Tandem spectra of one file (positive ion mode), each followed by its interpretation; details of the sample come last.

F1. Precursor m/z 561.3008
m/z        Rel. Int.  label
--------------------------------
61.040     0.16
71.050     0.04       C4H7O+
85.029     0.10       C4H5O2+
87.056     0.25       C3H7N2O+
115.087    0.96       C5H11N2O+
119.086    0.05       C9H11+
129.055    0.05       C6H9O3+
133.101    0.44       C10H13+
175.148    1.00       C13H19+
193.159    0.11       C13H21O+
235.181    0.28       C14H23N2O+
236.164    0.15       C14H22NO2+
253.191    0.34       C14H25N2O2+
Assignment: Best ion formula, uncertain: C26H45N2O11+. Another ion of the same compound would help confirm this. Retention time: 4.1 min.

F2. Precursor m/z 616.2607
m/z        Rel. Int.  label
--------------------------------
149.060    0.09       C9H9O2+
153.091    0.05       C9H13O2+
161.060    0.14       C10H9O2+
177.055    0.16       C10H9O3+
181.086    0.17       C10H13O3+
191.070    0.16       C11H11O3+
193.086    0.18       C11H13O3+
209.081    1.00       C11H13O4+
Assignment: [M+NH4]+ of C28H38O14; a weak lead is COc1cc(C=CCO)cc(OC)c1OC(CO)C(O)c1cc(OC)c(OC2OC(CO)C(O)C(O)C2O)c(OC)c1 or something close to it. Class: Lignan glycosides. Retention time: 4.2 min.
Structure candidates for C28H38O14 [M+NH4]+, most likely first: COc1cc(C=CCO)cc(OC)c1OC(CO)C(O)c1cc(OC)c(OC2OC(CO)C(O)C(O)C2O)c(OC)c1: 0.11 | COc1cc(C(O)C(COC2OC(CO)C(O)C(O)C2O)Oc2c(OC)cc(C=CCO)cc2OC)cc(OC)c1O: 0.09 | COc1cc(C(O)C(CO)Oc2c(OC)cc(C=CCOC3OC(CO)C(O)C(O)C3O)cc2OC)cc(OC)c1O: 0.04 | COc1cc(C(O)C(COC2C(O)OC(CO)C(O)C2O)Oc2c(OC)cc(C=CCO)cc2OC)cc(OC)c1O: 0.03 | none of these: 0.73

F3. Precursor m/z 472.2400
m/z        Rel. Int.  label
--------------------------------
57.034     0.04       C3H5O+
69.071     0.05       C5H9+
71.050     0.52       C4H7O+
75.045     0.04       C3H7O2+
83.050     0.04       C5H7O+
85.029     1.00       C4H5O2+
87.081     0.18       C5H11O+
111.044    0.08       C6H7O2+
119.107    0.08       C6H15O2+
127.039    0.05       C6H7O3+
129.055    0.75       C6H9O3+
147.065    0.29       C6H11O4+
147.102    0.33       C7H15O3+
164.092    0.05       C6H14NO4+
Assignment: Best ion formula, uncertain: C19H38NO12+. Another ion of the same compound would help confirm this. Retention time: 4.2 min.

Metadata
Organism: Praecereus saxicola
MS platform: Orbitrap Fusion
Setting: botanical garden, adult live plants
Material: leaf
Title: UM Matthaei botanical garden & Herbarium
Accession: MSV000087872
